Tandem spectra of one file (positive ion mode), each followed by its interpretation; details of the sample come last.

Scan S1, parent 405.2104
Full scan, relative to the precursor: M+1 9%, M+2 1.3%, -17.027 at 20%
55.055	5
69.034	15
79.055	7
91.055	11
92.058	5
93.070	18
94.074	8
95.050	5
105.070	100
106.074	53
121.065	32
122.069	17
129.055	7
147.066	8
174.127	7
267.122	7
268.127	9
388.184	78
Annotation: C22H30NO6+; most likely C22H26O6 as [M+NH4]+. No structure assigned. The selected precursor is its M+1 isotope peak. Retention time: 181 s.

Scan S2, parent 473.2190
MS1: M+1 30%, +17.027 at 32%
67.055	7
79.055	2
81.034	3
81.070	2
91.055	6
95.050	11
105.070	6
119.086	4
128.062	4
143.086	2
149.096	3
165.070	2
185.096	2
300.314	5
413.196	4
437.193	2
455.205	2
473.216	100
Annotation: Candidate ion formulas, none certain: C26H33O8+ 0.50. Top candidate: [M+H]+ of C26H32O8. Under C26H33O8+: fragment formulas: 413.196 C24H29O6+, 185.096 C13H13O+, 165.070 C13H9+, 149.096 C10H13O+, 143.086 C11H11+, 119.086 C9H11+, 105.070 C8H9+, 95.050 C6H7O+, 91.055 C7H7+, 81.070 C6H9+, 81.034 C5H5O+, 79.055 C6H7+, 67.055 C5H7+. Retention time: 183 s.

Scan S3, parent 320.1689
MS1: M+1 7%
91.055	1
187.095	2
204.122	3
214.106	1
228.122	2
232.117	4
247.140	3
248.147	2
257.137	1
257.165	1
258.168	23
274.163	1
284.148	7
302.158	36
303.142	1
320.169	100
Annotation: Best ion formula, uncertain: C17H23N2O4+. The selected precursor is its M+1 isotope peak. Retention time: 191 s.

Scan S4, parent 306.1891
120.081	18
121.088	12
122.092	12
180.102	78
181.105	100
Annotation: Best ion formula, uncertain: C17H25N2O3+. The selected precursor is its M+1 isotope peak. Retention time: 206 s.

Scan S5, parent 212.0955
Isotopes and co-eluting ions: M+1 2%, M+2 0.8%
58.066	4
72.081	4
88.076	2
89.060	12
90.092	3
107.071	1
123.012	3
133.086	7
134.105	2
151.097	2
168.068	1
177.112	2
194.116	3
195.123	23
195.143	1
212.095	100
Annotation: Best ion formula, uncertain: C7H18NO4S+. The call may need more than this one scan. Retention time: 221 s.
Peak formulas, by exact mass: 212.095: precursor; 151.097: C6H15O4+ (loss of CH3NS); 133.086: C6H13O3+ (loss of CH5NOS); 123.012: C3H7O3S+ (loss of C4H11NO); 90.092: C4H12NO+; 89.060: C4H9O2+; 88.076: C4H10NO+; 72.081: C4H10N+; 58.066: C3H8N+

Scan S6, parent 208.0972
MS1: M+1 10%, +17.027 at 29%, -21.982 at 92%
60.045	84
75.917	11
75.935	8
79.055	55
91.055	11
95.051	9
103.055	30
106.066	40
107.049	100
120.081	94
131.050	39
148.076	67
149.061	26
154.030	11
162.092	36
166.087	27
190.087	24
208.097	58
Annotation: Tentatively 3-acetamido-3-phenylpropanoic acid, CC(=O)NC(CC(=O)O)c1ccccc1 (C11H13NO3, [M+H]+). Retention time: 224 s.
Peak formulas, by exact mass: 208.097: precursor; 190.087: C11H12NO2+ (loss of H2O); 166.087: C9H12NO2+ (loss of C2H2O); 162.092: C10H12NO+ (loss of CH2O2); 149.061: C9H9O2+ (loss of C2H5NO); 148.076: C9H10NO+ (loss of C2H4O2); 131.050: C9H7O+ (loss of C2H7NO2); 120.081: C8H10N+ (loss of C3H4O3); 107.049: C7H7O+; 106.066: C7H8N+; 103.055: C8H7+; 91.055: C7H7+; 79.055: C6H7+; 60.045: C2H6NO+
Candidates for C11H13NO3 [M+H]+, with the chance of each: 56% 3-acetamido-3-phenylpropanoic acid, CC(=O)NC(CC(=O)O)c1ccccc1; 44% other

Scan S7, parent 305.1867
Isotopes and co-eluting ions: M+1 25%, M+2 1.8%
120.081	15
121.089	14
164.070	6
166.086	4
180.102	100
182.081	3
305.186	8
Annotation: Ion formula C17H25N2O3+; adduct and structure open. This scan alone may not settle the call. Retention time: 236 s.
Peak formulas, by exact mass: 305.186: precursor; 180.102: C10H14NO2+; 166.086: C9H12NO2+; 164.070: C9H10NO2+; 121.089: C8H11N+•; 120.081: C8H10N+

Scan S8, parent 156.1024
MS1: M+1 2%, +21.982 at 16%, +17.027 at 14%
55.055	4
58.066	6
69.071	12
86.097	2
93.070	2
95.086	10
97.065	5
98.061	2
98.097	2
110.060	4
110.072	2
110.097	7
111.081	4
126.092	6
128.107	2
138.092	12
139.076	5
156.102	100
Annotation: C8H14NO2+; most likely C8H13NO2 as [M+H]+. No structure assigned. Retention time: 240 s.
Peak formulas, by exact mass: 156.102: precursor; 139.076: C8H11O2+ (loss of NH3); 138.092: C8H12NO+ (loss of H2O); 128.107: C7H14NO+ (loss of CO); 126.092: C7H12NO+ (loss of CH2O); 111.081: C7H11O+ (loss of CH3NO); 110.097: C7H12N+ (loss of CH2O2); 110.060: C6H8NO+ (loss of C2H6O); 98.097: C6H12N+ (loss of C2H2O2); 98.061: C5H8NO+ (loss of C3H6O); 97.065: C6H9O+ (loss of C2H5NO); 95.086: C7H11+ (loss of CH3NO2); 93.070: C7H9+ (loss of CH5NO2); 86.097: C5H12N+ (loss of C3H2O2); 69.071: C5H9+ (loss of C3H5NO2); 58.066: C3H8N+ (loss of C5H6O2); 55.055: C4H7+

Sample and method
Source: Homo sapiens
Mass spectrometer: Thermo Q Exactive HF hybrid Orbitrap
Study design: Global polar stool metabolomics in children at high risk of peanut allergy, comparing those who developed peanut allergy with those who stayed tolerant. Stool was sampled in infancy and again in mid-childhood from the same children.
Sample: material: feces; clinical group: not peanut allergic (tolerant); chromatography: HILIC; SeQuant ZIC-pHILIC (150 x 2.1 mm,5um); allergic infant: Tolerant 8 yrs
Study: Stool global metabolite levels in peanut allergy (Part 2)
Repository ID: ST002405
